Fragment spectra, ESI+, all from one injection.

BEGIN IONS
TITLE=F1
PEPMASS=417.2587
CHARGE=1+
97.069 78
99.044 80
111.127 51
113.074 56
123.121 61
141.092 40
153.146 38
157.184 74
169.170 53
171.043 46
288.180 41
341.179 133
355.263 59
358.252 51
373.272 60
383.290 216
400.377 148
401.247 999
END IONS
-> Small ions: 169.170 C10H21N2+, 99.044 C5H7O2+. It comes off at 1.7 min.

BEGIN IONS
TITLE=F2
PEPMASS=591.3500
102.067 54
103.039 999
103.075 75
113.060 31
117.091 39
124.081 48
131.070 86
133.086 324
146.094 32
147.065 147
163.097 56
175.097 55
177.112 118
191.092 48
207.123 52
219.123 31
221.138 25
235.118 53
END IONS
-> Small ions: 163.097 C7H15O4+, 147.065 C6H11O4+, 133.086 C6H13O3+, 131.070 C6H11O3+, 103.075 C5H11O2+, 103.039 C4H7O3+. Commonly read as 133.086 (polyethylene glycol unit), though other structures fit. Tentative formulas, best first: C33H51O9+ (94% of fragment height). It comes off at 2.1 min.

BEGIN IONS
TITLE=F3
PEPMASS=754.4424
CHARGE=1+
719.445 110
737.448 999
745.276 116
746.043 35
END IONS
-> Ion formula probably C32H68NO18+. This scan alone may not settle the call. Much of the strong signal is not assigned to this ion. It comes off at 2.3 min.

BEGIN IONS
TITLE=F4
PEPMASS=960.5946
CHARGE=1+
113.059 29
117.091 53 C6H13O2+
131.070 101 C6H11O3+
133.086 999 C6H13O3+
175.096 52 C8H15O4+
177.112 191 C8H17O4+
END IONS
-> Likely formula C42H86O22 ([M+NH4]+, ion C42H90NO22+). Likely class: Organooxygen compounds. It comes off at 2.5 min.
Ranked candidates for C42H86O22 [M+NH4]+: 46% OCCOCCOCCOCCOCCOCCOCCOCCOCCOCCOCCOCCOCCOCCOCCOCCOCCOCCOCCOCCOCCO; 54% not listed

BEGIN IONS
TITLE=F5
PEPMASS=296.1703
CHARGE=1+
103.039 999 C4H7O3+
103.075 62 C5H11O2+
123.042 30
131.070 438 C6H11O3+
133.086 320 C6H13O3+
147.065 254 C6H11O4+
163.096 126 C7H15O4+
165.112 95 C7H17O4+
175.097 352 C8H15O4+
177.112 282 C8H17O4+
191.092 192 C8H15O5+
207.099 32
207.123 40 C9H19O5+
221.163 31
235.117 32
251.149 517 C11H23O6+
279.144 620 C12H23O7+
296.172 118 C12H26NO7+ (precursor)
END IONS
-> Tentatively 1,4,7,10,13,16-hexaoxacyclooctadecan-2-one, O=C1COCCOCCOCCOCCOCCO1 (C12H22O7, [M+NH4]+). It comes off at 2.8 min.
Ranked candidates for C12H22O7 [M+NH4]+: 52% 1,4,7,10,13,16-hexaoxacyclooctadecan-2-one, O=C1COCCOCCOCCOCCOCCO1; 6% 2-(1,4,7,10,13-pentaoxacyclopentadec-2-yl)acetic acid, O=C(O)CC1COCCOCCOCCOCCO1; 42% not listed

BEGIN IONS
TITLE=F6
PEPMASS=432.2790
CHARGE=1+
97.065 206 C6H9O+
99.044 235 C5H7O2+
101.060 109 C5H9O2+
109.065 64 C7H9O+
111.044 50 C6H7O2+
111.080 180 C7H11O+
113.060 298 C6H9O2+
115.075 98 C6H11O2+
123.080 91 C8H11O+
127.075 111 C7H11O2+
131.070 81 C6H11O3+
133.086 999 C6H13O3+
153.091 63 C9H13O2+
157.086 61 C8H13O3+
169.085 70 C9H13O3+
177.112 255 C8H17O4+
415.256 102
432.279 92 C18H42NO10+ (precursor)
END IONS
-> Likely Nonaethylene glycol, OCCOCCOCCOCCOCCOCCOCCOCCOCCO (C18H38O10, [M+NH4]+). Likely class: Organooxygen compounds. This scan alone may not settle the call. It comes off at 2.9 min.
Ranked candidates for C18H38O10 [M+NH4]+: 76% Nonaethylene glycol, OCCOCCOCCOCCOCCOCCOCCOCCOCCO; 24% not listed

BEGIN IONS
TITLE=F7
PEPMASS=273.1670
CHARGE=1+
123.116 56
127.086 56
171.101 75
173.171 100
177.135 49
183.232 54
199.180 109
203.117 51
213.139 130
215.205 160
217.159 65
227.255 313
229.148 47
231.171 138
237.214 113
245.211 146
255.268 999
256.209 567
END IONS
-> Small ions: 127.086 C6H11N2O+, 123.116 C9H15+. It comes off at 3.0 min.

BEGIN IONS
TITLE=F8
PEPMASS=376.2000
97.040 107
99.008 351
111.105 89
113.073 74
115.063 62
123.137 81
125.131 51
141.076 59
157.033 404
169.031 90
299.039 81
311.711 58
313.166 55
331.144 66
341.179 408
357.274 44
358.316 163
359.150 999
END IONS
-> Small ions: 99.008 C4H3O3+, 97.040 C4H5N2O+. It comes off at 3.2 min.

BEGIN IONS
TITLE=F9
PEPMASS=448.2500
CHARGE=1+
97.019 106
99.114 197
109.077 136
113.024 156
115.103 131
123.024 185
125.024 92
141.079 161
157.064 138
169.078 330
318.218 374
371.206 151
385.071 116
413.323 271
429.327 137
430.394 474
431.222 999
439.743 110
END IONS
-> Small ions: 157.064 C11H9O+. It comes off at 3.6 min.

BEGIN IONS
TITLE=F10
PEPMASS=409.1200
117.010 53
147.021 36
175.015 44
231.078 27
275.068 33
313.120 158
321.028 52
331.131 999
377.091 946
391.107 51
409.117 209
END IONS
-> Likely metal adduct ion. It comes off at 4.3 min.

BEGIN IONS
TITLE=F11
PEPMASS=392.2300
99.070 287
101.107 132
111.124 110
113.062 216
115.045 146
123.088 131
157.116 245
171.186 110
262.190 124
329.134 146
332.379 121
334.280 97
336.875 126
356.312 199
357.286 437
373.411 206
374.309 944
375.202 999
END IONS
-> Small ions: 171.186 C10H23N2+, 101.107 C5H13N2+. It comes off at 4.8 min.

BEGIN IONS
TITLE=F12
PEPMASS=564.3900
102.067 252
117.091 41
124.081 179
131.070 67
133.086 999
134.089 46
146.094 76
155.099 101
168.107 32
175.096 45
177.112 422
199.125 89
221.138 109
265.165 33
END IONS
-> Small ions: 133.086 C6H13O3+, 131.070 C6H11O3+. Commonly read as 133.086 (polyethylene glycol unit), though other structures fit. It comes off at 5.7 min.

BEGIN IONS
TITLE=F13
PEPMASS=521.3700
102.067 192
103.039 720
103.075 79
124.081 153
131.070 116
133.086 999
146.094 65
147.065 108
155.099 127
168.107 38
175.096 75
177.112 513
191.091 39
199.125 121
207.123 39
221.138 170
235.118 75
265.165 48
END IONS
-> Small ions: 147.065 C6H11O4+, 133.086 C6H13O3+, 131.070 C6H11O3+, 103.075 C5H11O2+, 103.039 C4H7O3+. Commonly read as 133.086 (polyethylene glycol unit), though other structures fit. It comes off at 5.7 min.

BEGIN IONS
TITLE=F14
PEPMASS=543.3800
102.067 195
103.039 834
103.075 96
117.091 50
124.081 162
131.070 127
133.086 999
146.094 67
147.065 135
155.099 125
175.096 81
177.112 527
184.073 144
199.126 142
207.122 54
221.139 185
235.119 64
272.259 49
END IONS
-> Small ions: 147.065 C6H11O4+, 133.086 C6H13O3+, 131.070 C6H11O3+, 117.091 C6H13O2+, 103.075 C5H11O2+, 103.039 C4H7O3+. Commonly read as 133.086 (polyethylene glycol unit), though other structures fit. It comes off at 5.8 min.

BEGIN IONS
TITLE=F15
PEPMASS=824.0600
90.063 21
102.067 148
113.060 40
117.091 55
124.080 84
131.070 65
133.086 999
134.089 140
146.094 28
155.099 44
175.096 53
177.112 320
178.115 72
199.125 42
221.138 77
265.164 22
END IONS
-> Small ions: 133.086 C6H13O3+, 131.070 C6H11O3+, 117.091 C6H13O2+. Commonly read as 133.086 (polyethylene glycol unit), though other structures fit. It comes off at 6.3 min.

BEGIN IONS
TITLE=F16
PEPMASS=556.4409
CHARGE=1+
131.070 23
133.086 999 C6H13O3+
177.112 299 C8H17O4+
221.138 42 C10H21O5+
239.149 23
283.175 36
327.201 54 C14H31O8+
371.227 180 C16H35O9+
END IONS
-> [M+NH4]+ of C28H58O9; a weak lead is Octaethylene glycol monododecyl ether, CCCCCCCCCCCCOCCOCCOCCOCCOCCOCCOCCOCCO or something close to it. Likely class: Organooxygen compounds. It comes off at 7.0 min.
Ranked candidates for C28H58O9 [M+NH4]+: 68% Octaethylene glycol monododecyl ether, CCCCCCCCCCCCOCCOCCOCCOCCOCCOCCOCCOCCO; 32% not listed

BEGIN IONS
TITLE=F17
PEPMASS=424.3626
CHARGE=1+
133.086 999
151.096 95 C6H15O4+
177.112 157
195.123 94 C8H19O5+
239.149 613 C10H23O6+
END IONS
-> [M+NH4]+ of C22H46O6; probably Laureth-5, CCCCCCCCCCCCOCCOCCOCCOCCOCCO or a near isomer. Likely class: Organooxygen compounds. It comes off at 7.3 min.
Ranked candidates for C22H46O6 [M+NH4]+: 44% Laureth-5, CCCCCCCCCCCCOCCOCCOCCOCCOCCO; 17% CCCCCCCCCCC(C)OCCOCCOCCOCCOCCO; 4% CCCCCCCCCC(CC)OCCOCCOCCOCCOCCO; 3% CCCCCCCC(CCCC)OCCOCCOCCOCCOCCO; 32% not listed

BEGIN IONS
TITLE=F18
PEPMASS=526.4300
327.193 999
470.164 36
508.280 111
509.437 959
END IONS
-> The ion is C27H60NO8+. This scan alone may not settle the call. Much of the strong signal is not assigned to this ion. It comes off at 7.9 min.

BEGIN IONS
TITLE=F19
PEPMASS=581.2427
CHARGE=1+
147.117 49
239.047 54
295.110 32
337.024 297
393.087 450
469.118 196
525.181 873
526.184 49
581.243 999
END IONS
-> Precursor loses C4H8 to 525.181. Small ions: 147.117 C11H15+. It comes off at 7.9 min.

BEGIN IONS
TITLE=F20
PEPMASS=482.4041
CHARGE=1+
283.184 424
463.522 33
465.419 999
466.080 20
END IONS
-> The ion is C25H56NO7+. This scan alone may not settle the call. Much of the strong signal is not assigned to this ion. It comes off at 8.0 min.

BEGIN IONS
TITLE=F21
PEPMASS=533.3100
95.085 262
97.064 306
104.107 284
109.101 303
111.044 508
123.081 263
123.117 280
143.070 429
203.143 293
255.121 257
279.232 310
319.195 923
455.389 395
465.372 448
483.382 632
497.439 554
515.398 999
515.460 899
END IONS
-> Small ions: 143.070 C7H11O3+, 123.117 C9H15+, 111.044 C6H7O2+, 109.101 C8H13+, 104.107 C5H14NO+, 97.064 C6H9O+, 95.085 C7H11+. Commonly read as 104.107 (choline), though other structures fit. It comes off at 8.7 min.

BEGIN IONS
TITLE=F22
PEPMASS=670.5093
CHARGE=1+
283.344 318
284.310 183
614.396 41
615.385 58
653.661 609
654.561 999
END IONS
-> The ion is C34H72NO11+. This scan alone may not settle the call. Much of the strong signal is not assigned to this ion. It comes off at 8.9 min.

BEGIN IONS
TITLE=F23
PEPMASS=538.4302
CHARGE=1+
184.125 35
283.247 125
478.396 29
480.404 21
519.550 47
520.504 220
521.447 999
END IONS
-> The ion is C28H60NO8+. This scan alone may not settle the call. Much of the strong signal is not assigned to this ion. It comes off at 9.6 min.

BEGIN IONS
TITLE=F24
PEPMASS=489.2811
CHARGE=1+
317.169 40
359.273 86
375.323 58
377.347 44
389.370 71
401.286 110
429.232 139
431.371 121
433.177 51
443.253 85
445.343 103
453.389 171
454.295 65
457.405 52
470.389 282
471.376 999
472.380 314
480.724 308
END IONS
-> Ion formula probably C26H42NaO7+. This scan alone may not settle the call. It comes off at 9.8 min.

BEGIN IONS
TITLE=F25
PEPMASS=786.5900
133.086 127 C6H13O3+
177.112 36
311.294 999 C20H39O2+
312.298 122
END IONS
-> [M+NH4]+ of C40H80O13; a weak lead is CCCCCCCCCCCCCCCCCC(=O)OCCOCCOCCOCCOCCOCCOCCOCCOCCOCCOCCO or something close to it. Likely class: Fatty Acyls. It comes off at 10.4 min.
Ranked candidates for C40H80O13 [M+NH4]+: 67% CCCCCCCCCCCCCCCCCC(=O)OCCOCCOCCOCCOCCOCCOCCOCCOCCOCCOCCO; 33% not listed

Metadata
Organism or sample type: Homo sapiens
Mass spectrometer: LTQ Velos ETD
Sample: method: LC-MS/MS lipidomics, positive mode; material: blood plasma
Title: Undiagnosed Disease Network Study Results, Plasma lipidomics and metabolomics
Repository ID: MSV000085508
